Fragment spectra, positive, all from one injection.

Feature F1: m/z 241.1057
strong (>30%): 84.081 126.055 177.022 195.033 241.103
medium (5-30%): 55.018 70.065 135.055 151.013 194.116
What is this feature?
Small ions: 84.081 C5H10N+, 70.065 C4H8N+, 55.018 C3H3O+. RT 149 s.

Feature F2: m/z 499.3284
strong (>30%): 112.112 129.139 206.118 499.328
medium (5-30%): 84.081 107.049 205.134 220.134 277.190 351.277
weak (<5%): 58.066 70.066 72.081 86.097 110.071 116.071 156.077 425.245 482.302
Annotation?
[M+H]+ of C28H42N4O4; a weak lead is O=C(CCc1ccccc1O)NCCCNCCCCNCCCNC(=O)CCc1ccccc1O or something close to it. (p = 0.51). RT 149 s.
Candidates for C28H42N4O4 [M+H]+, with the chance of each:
- O=C(CCc1ccccc1O)NCCCNCCCCNCCCNC(=O)CCc1ccccc1O (0.17)
- NCCCNCCCCN(CCCNC(=O)CCc1ccc(O)cc1)C(=O)CCc1ccc(O)cc1 (in silico) (0.07)
- O=C(CCc1ccc(O)cc1)NCCCNCCCCNCCCNC(=O)CCc1ccc(O)cc1 (0.04)
- none of these (0.72)
Peak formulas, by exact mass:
- 84.081 = C5H10N+
- 107.049 = C7H7O+
- 112.112 = C7H14N+
- 129.139 = C7H17N2+
- 205.134 = C12H17N2O+
- 206.118 = C12H16NO2+
- 220.134 = C13H18NO2+
- 277.190 = C16H25N2O2+
- 351.277 = C19H35N4O2+
- 499.328 = C28H43N4O4+ (precursor)

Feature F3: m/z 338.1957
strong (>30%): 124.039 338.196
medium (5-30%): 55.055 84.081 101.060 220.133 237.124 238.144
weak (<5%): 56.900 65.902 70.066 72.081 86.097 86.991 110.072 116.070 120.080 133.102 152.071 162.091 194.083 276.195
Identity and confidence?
Ion formula probably C18H28NO5+. A better scan would help confirm this. (p = 0.69). RT 150 s.
Candidates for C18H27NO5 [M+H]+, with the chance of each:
- Neosarranicine, CC=C(C)C(=O)OC1CCN2CCC(COC(=O)C(=CC)CO)C12 (0.14)
- 3,6-tigloyloxy-7-hydroxytropane, CC=C(C)C(=O)OC1CC2C(O)C(OC(=O)C(C)=CC)C(C1)N2C (0.06)
- none of these (0.80)
Peak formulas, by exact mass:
- 55.055 = C4H7+
- 70.066 = C4H8N+
- 72.081 = C4H10N+
- 84.081 = C5H10N+
- 86.097 = C5H12N+
- 101.060 = C5H9O2+
- 116.070 = C5H10NO2+
- 120.080 = C8H10N+
- 124.039 = C6H6NO2+
- 152.071 = C8H10NO2+
- 162.091 = C10H12NO+
- 220.133 = C13H18NO2+
- 238.144 = C13H20NO3+
- 276.195 = C17H26NO2+ (CH2O3 lost)
- 338.196 = C18H28NO5+ (precursor)

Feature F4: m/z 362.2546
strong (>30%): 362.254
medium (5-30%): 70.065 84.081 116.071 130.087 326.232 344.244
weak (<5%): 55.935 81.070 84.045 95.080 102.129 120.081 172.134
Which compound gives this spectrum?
Ion formula probably C18H36NO6+. This spectrum alone may not be enough to confirm it. (p = 0.61). RT 151 s.
Candidates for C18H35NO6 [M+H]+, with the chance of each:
- O=C(O)CNC(=O)CCCCCCCC(O)C(O)CCCCCCO (in silico) (0.10)
- none of these (0.90)
Peak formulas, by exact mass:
- 70.065 = C4H8N+
- 81.070 = C6H9+
- 84.045 = C4H6NO+
- 84.081 = C5H10N+
- 116.071 = C5H10NO2+
- 120.081 = C8H10N+
- 130.087 = C6H12NO2+
- 326.232 = C18H32NO4+ (2 H2O lost)
- 344.244 = C18H34NO5+ (H2O lost)
- 362.254 = C18H36NO6+ (precursor)

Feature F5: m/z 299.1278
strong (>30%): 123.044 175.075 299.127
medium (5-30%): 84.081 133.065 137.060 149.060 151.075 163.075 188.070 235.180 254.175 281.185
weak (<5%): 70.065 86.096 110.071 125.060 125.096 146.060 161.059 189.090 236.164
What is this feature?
Small ions: 123.044 C7H7O2+, 84.081 C5H10N+. RT 151 s.

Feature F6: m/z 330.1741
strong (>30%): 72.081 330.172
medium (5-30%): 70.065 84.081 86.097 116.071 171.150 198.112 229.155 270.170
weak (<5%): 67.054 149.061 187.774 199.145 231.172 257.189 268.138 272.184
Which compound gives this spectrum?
Small ions: 116.071 C5H10NO2+, 86.097 C5H12N+, 84.081 C5H10N+, 72.081 C4H10N+, 70.065 C4H8N+, 67.054 C5H7+. RT 151 s.

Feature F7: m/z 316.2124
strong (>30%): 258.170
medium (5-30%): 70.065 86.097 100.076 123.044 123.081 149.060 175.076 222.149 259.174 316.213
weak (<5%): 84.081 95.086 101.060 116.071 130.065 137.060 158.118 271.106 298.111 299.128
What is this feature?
Ion formula probably C16H30NO5+. (p = 0.66). RT 152 s.
Peak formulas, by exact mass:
- 70.065 = C4H8N+
- 86.097 = C5H12N+
- 100.076 = C5H10NO+
- 123.044 = C7H7O2+
- 123.081 = C8H11O+
- 149.060 = C9H9O2+
- 222.149 = C13H20NO2+ (C3H10O3 lost)
- 258.170 = C13H24NO4+ (C3H6O lost)
- 316.213 = C16H30NO5+ (precursor)

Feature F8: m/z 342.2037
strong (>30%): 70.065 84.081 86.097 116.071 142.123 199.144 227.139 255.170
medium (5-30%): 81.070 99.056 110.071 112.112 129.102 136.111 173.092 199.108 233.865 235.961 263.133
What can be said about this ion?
C16H28N3O5+; most likely C16H27N3O5 as [M+H]+. No structure assigned. A better scan would help confirm this. (p = 0.83). RT 152 s.
Peak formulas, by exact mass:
- 70.065 = C4H8N+
- 81.070 = C6H9+
- 84.081 = C5H10N+
- 86.097 = C5H12N+
- 99.056 = C4H7N2O+
- 110.071 = C5H8N3+
- 112.112 = C7H14N+
- 116.071 = C5H10NO2+
- 129.102 = C6H13N2O+
- 136.111 = C9H14N+
- 142.123 = C8H16NO+
- 173.092 = C7H13N2O3+
- 199.108 = C9H15N2O3+
- 199.144 = C10H19N2O2+
- 227.139 = C11H19N2O3+
- 255.170 = C13H23N2O3+ (C3H5NO2 lost)

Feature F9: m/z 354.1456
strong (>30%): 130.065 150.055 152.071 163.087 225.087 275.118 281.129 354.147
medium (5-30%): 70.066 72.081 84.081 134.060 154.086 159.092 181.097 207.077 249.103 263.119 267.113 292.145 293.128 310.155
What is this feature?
C19H20N3O4+; most likely C19H19N3O4 as [M+H]+. No structure assigned. (p = 0.86). RT 153 s.
Candidates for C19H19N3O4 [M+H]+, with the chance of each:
- Cc1ncc(CO)c(C2NC(C(=O)O)Cc3c2[nH]c2ccccc32)c1O (0.46)
- Cc1ncc(CO)c(C=NC(Cc2c[nH]c3ccccc23)C(=O)O)c1O (0.09)
- O=C(O)C1=CC(=CC=NC(Cc2c[nH]c3ccccc23)C(=O)O)CCN1 (0.03)
- none of these (0.42)
Peak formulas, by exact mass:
- 70.066 = C4H8N+
- 72.081 = C4H10N+
- 84.081 = C5H10N+
- 130.065 = C9H8N+
- 134.060 = C8H8NO+
- 150.055 = C8H8NO2+
- 152.071 = C8H10NO2+
- 154.086 = C8H12NO2+
- 159.092 = C10H11N2+
- 163.087 = C9H11N2O+
- 181.097 = C9H13N2O2+
- 207.077 = C10H11N2O3+
- 225.087 = C10H13N2O4+
- 249.103 = C16H13N2O+
- 263.119 = C17H15N2O+ (C2H5NO3 lost)
- 267.113 = C16H15N2O2+ (C3H5NO2 lost)
- 275.118 = C18H15N2O+ (CH5NO3 lost)
- 281.129 = C17H17N2O2+ (C2H3NO2 lost)
- 292.145 = C18H18N3O+ (CH2O3 lost)
- 293.128 = C18H17N2O2+ (CH3NO2 lost)
- 310.155 = C18H20N3O2+ (CO2 lost)
- 354.147 = C19H20N3O4+ (precursor)

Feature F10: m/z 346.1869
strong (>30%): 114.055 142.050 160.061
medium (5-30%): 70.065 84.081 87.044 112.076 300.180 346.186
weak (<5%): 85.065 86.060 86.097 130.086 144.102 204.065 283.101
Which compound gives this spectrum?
Small ions: 142.050 C6H8NO3+, 114.055 C5H8NO2+, 112.076 C6H10NO+, 87.044 C4H7O2+, 84.081 C5H10N+, 70.065 C4H8N+. RT 154 s.

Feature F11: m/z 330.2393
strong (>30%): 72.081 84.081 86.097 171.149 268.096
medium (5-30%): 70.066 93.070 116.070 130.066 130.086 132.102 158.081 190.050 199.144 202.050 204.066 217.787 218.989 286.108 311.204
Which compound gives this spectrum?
Ion formula probably C16H32N3O4+. A better scan would help confirm this. (p = 0.64). RT 154 s.
Candidates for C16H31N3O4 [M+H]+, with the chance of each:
- Val-Val-Ile, CCC(C)C(NC(=O)C(NC(=O)C(N)C(C)C)C(C)C)C(=O)O (0.11)
- Val-Ile-Val, CCC(C)C(NC(=O)C(N)C(C)C)C(=O)NC(C(=O)O)C(C)C (0.07)
- none of these (0.82)
Peak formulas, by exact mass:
- 70.066 = C4H8N+
- 72.081 = C4H10N+
- 84.081 = C5H10N+
- 86.097 = C5H12N+
- 93.070 = C7H9+
- 116.070 = C5H10NO2+
- 130.066 = C9H8N+
- 130.086 = C6H12NO2+
- 132.102 = C6H14NO2+
- 158.081 = C7H12NO3+
- 171.149 = C9H19N2O+
- 199.144 = C10H19N2O2+

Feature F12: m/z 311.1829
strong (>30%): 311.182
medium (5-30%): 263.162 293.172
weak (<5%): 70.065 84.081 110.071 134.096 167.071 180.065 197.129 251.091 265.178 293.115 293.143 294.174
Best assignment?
Ion formula probably C15H28NaO5+. A better scan would help confirm this. (p = 0.73). RT 155 s.
Peak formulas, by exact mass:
- 167.071 = C9H11O3+
- 263.162 = C14H24NaO3+ (CH4O2 lost)
- 293.172 = C15H26NaO4+ (H2O lost)
- 311.182 = C15H28NaO5+ (precursor)

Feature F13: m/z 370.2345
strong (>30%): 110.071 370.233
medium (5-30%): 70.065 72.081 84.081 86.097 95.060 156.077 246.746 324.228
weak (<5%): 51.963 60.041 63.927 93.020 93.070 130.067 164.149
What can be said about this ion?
Ion formula probably C18H32N3O5+. (p = 0.84). RT 155 s.
Peak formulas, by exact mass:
- 70.065 = C4H8N+
- 72.081 = C4H10N+
- 84.081 = C5H10N+
- 86.097 = C5H12N+
- 93.070 = C7H9+
- 95.060 = C5H7N2+
- 110.071 = C5H8N3+
- 156.077 = C6H10N3O2+
- 324.228 = C17H30N3O3+ (CH2O2 lost)
- 370.233 = C18H32N3O5+ (precursor)

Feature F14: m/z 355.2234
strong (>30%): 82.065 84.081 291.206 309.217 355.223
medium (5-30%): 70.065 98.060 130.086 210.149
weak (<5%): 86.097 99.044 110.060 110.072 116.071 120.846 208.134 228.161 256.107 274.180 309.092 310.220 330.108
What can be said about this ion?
Ion formula probably C18H31N2O5+. A better scan would help confirm this. (p = 0.70). RT 156 s.
Peak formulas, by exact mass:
- 70.065 = C4H8N+
- 82.065 = C5H8N+
- 84.081 = C5H10N+
- 98.060 = C5H8NO+
- 130.086 = C6H12NO2+
- 208.134 = C12H18NO2+
- 210.149 = C12H20NO2+
- 291.206 = C17H27N2O2+ (CH2O2 + H2O lost)
- 309.217 = C17H29N2O3+ (CH2O2 lost)
- 355.223 = C18H31N2O5+ (precursor)

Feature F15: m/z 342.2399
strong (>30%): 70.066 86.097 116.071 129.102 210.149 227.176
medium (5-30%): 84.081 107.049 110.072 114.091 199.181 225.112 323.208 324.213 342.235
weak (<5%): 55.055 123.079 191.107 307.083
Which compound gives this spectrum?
C17H32N3O4+; most likely C17H31N3O4 as [M+H]+. No structure assigned. (p = 0.71). RT 158 s.
Peak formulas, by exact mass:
- 70.066 = C4H8N+
- 84.081 = C5H10N+
- 86.097 = C5H12N+
- 107.049 = C7H7O+
- 110.072 = C5H8N3+
- 114.091 = C6H12NO+
- 116.071 = C5H10NO2+
- 129.102 = C6H13N2O+
- 199.181 = C11H23N2O+
- 210.149 = C12H20NO2+
- 225.112 = C12H17O4+
- 227.176 = C12H23N2O2+
- 342.235 = C17H32N3O4+ (precursor)

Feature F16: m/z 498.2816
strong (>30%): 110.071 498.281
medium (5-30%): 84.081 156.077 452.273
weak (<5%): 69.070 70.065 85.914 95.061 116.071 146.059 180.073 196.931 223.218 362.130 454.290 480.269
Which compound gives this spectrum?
Ion formula probably C24H40N3O8+. A better scan would help confirm this. (p = 0.70). RT 158 s.
Peak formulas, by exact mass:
- 69.070 = C5H9+
- 70.065 = C4H8N+
- 84.081 = C5H10N+
- 95.061 = C5H7N2+
- 110.071 = C5H8N3+
- 116.071 = C5H10NO2+
- 156.077 = C6H10N3O2+
- 223.218 = C14H27N2+
- 454.290 = C23H40N3O6+ (CO2 lost)
- 480.269 = C24H38N3O7+ (H2O lost)
- 498.281 = C24H40N3O8+ (precursor)

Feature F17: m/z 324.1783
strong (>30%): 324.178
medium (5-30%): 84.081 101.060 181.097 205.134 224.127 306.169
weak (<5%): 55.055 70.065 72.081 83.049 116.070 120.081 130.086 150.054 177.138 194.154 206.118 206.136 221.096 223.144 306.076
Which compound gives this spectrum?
Ion formula probably C15H27NNaO5+. A better scan would help confirm this. (p = 0.78). RT 158 s.
Peak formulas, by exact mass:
- 55.055 = C4H7+
- 70.065 = C4H8N+
- 72.081 = C4H10N+
- 83.049 = C5H7O+
- 84.081 = C5H10N+
- 101.060 = C5H9O2+
- 116.070 = C5H10NO2+
- 120.081 = C8H10N+
- 130.086 = C6H12NO2+
- 150.054 = C8H8NO2+
- 194.154 = C12H20NO+
- 206.118 = C12H16NO2+
- 306.169 = C15H25NNaO4+ (H2O lost)
- 324.178 = C15H27NNaO5+ (precursor)

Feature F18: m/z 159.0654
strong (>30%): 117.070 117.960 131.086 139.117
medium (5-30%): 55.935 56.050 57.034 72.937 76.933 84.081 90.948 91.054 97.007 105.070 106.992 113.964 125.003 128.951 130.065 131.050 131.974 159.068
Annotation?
Small ions: 105.070 C8H9+, 91.054 C7H7+, 57.034 C3H5O+, 56.050 C3H6N+. RT 159 s.

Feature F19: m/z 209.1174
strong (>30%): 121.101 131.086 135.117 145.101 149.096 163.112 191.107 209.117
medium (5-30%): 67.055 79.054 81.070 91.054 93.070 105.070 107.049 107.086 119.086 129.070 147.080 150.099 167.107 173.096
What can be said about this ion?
[M+H-H2O]+ of C12H18O4; a weak lead is 12-hydroxyjasmonic acid, O=C(O)CC1CCC(=O)C1CC=CCCO or something close to it. (p = 0.63). RT 160 s.
Candidates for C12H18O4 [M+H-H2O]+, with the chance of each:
- 12-hydroxyjasmonic acid, O=C(O)CC1CCC(=O)C1CC=CCCO (0.22)
- 4'-hydroxyjasmonic acid, CC(O)C=CCC1C(=O)CCC1CC(=O)O (0.06)
- none of these (0.72)
Peak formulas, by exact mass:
- 67.055 = C5H7+
- 79.054 = C6H7+
- 81.070 = C6H9+
- 91.054 = C7H7+
- 93.070 = C7H9+
- 105.070 = C8H9+
- 107.049 = C7H7O+
- 107.086 = C8H11+
- 119.086 = C9H11+ (C3H6O3 lost)
- 121.101 = C9H13+ (C3H4O3 lost)
- 129.070 = C10H9+ (C2H8O3 lost)
- 131.086 = C10H11+ (C2H6O3 lost)
- 135.117 = C10H15+ (C2H2O3 lost)
- 145.101 = C11H13+ (CH2O2 + H2O lost)
- 147.080 = C10H11O+ (C2H6O2 lost)
- 149.096 = C10H13O+ (C2H4O2 lost)
- 163.112 = C11H15O+ (CH2O2 lost)
- 167.107 = C10H15O2+ (C2H2O lost)
- 173.096 = C12H13O+ (2 H2O lost)
- 191.107 = C12H15O2+ (H2O lost)
- 209.117 = C12H17O3+ (precursor)

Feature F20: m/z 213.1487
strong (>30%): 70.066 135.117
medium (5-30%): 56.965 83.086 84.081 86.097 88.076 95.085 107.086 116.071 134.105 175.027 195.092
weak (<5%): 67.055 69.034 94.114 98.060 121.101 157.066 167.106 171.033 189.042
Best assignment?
Small ions: 135.117 C10H15+, 107.086 C8H11+, 95.085 C7H11+, 83.086 C6H11+. RT 161 s.

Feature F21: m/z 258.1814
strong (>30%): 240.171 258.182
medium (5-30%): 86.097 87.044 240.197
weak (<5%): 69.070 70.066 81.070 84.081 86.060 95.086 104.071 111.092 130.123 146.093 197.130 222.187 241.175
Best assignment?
Neutral losses: H2O to 240.171. Small ions: 130.123 C7H16NO+, 111.092 C6H11N2+, 104.071 C4H10NO2+, 95.086 C7H11+, 87.044 C4H7O2+, 86.097 C5H12N+, 84.081 C5H10N+, 81.070 C6H9+, 70.066 C4H8N+. RT 161 s.

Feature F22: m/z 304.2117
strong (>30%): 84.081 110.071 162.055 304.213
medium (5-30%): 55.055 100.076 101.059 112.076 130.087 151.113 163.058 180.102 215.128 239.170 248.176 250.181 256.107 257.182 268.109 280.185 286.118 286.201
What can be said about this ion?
Composition C15H30NO5+; not identified further. A better scan would help confirm this. RT 162 s.

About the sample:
Source: Mus musculus
Mass spectrometer: Q Exactive
This injection: sleep: ad libitum; strain: C57BL/6N; extract: methanol-water (1:1); material: stool; time: pre sleep deprivation; method: C18 reverse phase, positive mode, Q Exactive; latitude and longitude as deposited: 42.06 N, 87.67 W; treatment: BBS (control)
Data set: ONR Primary - Stool
Tags: sleep, GNPS, ONR, Stool, Metabolomics
